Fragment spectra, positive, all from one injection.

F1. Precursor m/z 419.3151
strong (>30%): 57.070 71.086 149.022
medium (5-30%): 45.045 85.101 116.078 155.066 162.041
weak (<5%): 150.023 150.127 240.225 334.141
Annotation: Ion C26H43O4+, likely [M+H]+ of C26H42O4; structure open. This scan alone may not settle the call. (p = 0.81). tR 6809 s.
Possible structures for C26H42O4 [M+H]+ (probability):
- Diisononyl phthalate, CC(C)CCCCCCOC(=O)c1ccccc1C(=O)OCCCCCCC(C)C 17%
- Bis(3,5,5-trimethylhexyl) phthalate, CC(CCOC(=O)c1ccccc1C(=O)OCCC(C)CC(C)(C)C)CC(C)(C)C 9%
- Octyl decyl phthalate, CCCCCCCCCCOC(=O)c1ccccc1C(=O)OCCCCCCCC 4%
- bis(4,5-dimethylheptyl) benzene-1,2-dicarboxylate, CCC(C)C(C)CCCOC(=O)c1ccccc1C(=O)OCCCC(C)C(C)CC 3%
- not listed 67%
Peak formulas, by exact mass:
- 57.070: C4H9+
- 71.086: C5H11+
- 85.101: C6H13+

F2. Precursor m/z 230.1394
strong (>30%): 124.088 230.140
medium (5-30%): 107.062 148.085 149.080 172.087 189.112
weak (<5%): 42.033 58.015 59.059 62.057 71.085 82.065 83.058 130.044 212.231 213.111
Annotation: Composition C12H16N5+; not identified further. This scan alone may not settle the call. tR 6810 s.

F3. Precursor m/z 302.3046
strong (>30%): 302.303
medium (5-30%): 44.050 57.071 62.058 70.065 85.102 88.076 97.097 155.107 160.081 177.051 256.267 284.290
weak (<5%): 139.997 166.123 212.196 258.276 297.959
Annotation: By mass alone: 88.076 C4H10NO+, 85.102 C6H13+, 70.065 C4H8N+, 44.050 C2H6N+. tR 6813 s.

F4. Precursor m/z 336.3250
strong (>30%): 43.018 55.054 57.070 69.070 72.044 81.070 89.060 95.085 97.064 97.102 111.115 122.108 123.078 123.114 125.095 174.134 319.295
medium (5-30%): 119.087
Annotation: A weak lead: FA 22:2 amide, C22H41NO, [M+H]+. (p = 0.64). tR 6815 s.
Peak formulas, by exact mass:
- 43.018: C2H3O+
- 55.054: C4H7+
- 57.070: C4H9+
- 69.070: C5H9+
- 72.044: C3H6NO+
- 81.070: C6H9+
- 95.085: C7H11+
- 97.064: C6H9O+
- 97.102: C7H13+
- 125.095: C8H13O+

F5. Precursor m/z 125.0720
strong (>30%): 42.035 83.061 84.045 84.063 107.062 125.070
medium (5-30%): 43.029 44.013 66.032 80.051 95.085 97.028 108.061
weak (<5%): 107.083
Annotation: Mass differences fit H2O to 107.062, C2H2O to 83.061, CH3NO to 80.051. By mass alone: 84.045 C4H6NO+, 83.061 C4H7N2+. tR 6821 s.

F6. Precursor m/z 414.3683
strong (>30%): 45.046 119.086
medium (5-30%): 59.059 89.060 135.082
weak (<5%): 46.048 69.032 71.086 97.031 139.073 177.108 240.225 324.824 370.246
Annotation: Candidate ion formulas, none certain: C23H48N3O3+ 0.62. Top candidate: [M+H]+ of C23H47N3O3. Assuming C23H48N3O3+: main product ions: 135.082 C9H11O+, 119.086 C9H11+, 71.086 C5H11+, 59.059 C2H7N2+. tR 6822 s.

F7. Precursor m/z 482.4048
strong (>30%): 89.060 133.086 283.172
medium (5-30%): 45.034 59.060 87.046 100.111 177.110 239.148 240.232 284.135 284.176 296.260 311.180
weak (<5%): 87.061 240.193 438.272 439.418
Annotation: By mass alone: 100.111 C6H14N+, 89.060 C4H9O2+, 59.060 C2H7N2+, 45.034 C2H5O+. tR 6824 s.

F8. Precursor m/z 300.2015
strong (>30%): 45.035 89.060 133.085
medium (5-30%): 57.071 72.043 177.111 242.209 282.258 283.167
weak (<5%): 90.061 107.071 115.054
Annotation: Likely Hexaethylene glycol, OCCOCCOCCOCCOCCOCCO (C12H26O7, [M+NH4]+). (p = 0.89). tR 6829 s.
Possible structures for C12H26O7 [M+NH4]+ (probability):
- Hexaethylene glycol, OCCOCCOCCOCCOCCOCCO 89%
- not listed 11%
Peak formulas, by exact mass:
- 45.035: C2H5O+
- 89.060: C4H9O2+ from *CCOCCO
- 107.071: C4H11O3+ from *OCCOCCO
- 115.054: C9H7+ (loss of C3H23NO7)

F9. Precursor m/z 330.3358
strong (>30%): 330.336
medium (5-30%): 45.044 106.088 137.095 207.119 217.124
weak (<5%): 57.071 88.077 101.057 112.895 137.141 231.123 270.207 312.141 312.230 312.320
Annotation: Ion formula probably C20H44NO2+. tR 6831 s.

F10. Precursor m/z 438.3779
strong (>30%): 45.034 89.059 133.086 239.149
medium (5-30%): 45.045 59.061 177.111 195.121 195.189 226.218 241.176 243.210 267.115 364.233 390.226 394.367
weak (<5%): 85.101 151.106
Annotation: Ion C23H52NO6+, likely [M+NH4]+ of C23H48O6; structure open. This scan alone may not settle the call. (p = 0.71). tR 6832 s.
Possible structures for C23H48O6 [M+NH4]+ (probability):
- 2-[2-[2-[2-(2-tridecoxyethoxy)ethoxy]ethoxy]ethoxy]ethanol, CCCCCCCCCCCCCOCCOCCOCCOCCOCCO 22%
- CCCCCCCOCCOCCOCCOCCOCCOCCCCCC 5%
- CCCCCCCCOCCOCCOCCOCCOCCOCCCCC 4%
- not listed 69%
Peak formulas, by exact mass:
- 45.034: C2H5O+
- 226.218: C14H28NO+
- 239.149: C10H23O6+ (loss of C13H29N)

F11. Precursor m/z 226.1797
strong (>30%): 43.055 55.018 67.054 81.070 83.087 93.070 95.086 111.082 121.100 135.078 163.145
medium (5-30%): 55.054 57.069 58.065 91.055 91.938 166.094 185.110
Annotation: Ion formula probably C13H24NO2+. (p = 0.50). tR 6844 s.
Peak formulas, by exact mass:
- 43.055: C3H7+ (loss of C10H17NO2)
- 55.018: C3H3O+ (loss of C10H21NO)
- 55.054: C4H7+ (loss of C9H17NO2)
- 57.069: C4H9+ (loss of C9H15NO2)
- 58.065: C3H8N+ (loss of C10H16O2)
- 67.054: C5H7+ (loss of C8H17NO2)
- 81.070: C6H9+ (loss of C7H15NO2)
- 91.055: C7H7+ (loss of C6H17NO2)
- 93.070: C7H9+ (loss of C6H15NO2)
- 95.086: C7H11+ (loss of C6H13NO2)
- 121.100: C9H13+ (loss of C4H11NO2)

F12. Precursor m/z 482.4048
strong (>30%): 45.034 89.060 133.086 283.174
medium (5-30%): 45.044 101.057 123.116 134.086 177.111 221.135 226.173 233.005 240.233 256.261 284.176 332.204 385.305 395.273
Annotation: Ion formula probably C25H56NO7+. Likely class: Organooxygen compounds. (p = 0.85). tR 6846 s.
Peak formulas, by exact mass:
- 45.034: C2H5O+
- 123.116: C9H15+
- 240.233: C15H30NO+
- 283.174: C12H27O7+ (loss of C13H29N)

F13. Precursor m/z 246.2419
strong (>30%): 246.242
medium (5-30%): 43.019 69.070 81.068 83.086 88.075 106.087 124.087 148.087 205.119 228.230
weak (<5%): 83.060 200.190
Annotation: Composition C14H32NO2+; not identified further. This scan alone may not settle the call. tR 6852 s.

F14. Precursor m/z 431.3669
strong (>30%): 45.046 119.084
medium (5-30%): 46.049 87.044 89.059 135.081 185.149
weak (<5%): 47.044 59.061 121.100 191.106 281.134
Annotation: By mass alone: 89.059 C4H9O2+, 87.044 C4H7O2+. tR 6853 s.

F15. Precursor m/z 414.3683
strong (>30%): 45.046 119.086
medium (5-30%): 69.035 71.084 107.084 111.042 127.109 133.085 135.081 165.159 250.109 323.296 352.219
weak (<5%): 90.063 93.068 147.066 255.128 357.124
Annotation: By mass alone: 119.086 C9H11+, 69.035 C4H5O+. Candidate ion formulas, none certain: C23H48N3O3+ 0.41. tR 6854 s.

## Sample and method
Species: Homo sapiens
Instrument: 6545 Q-TOF LC/MS
Dose: 20 uL injection
Study: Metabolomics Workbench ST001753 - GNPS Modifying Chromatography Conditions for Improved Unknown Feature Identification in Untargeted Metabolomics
Keywords: GNPS
MassIVE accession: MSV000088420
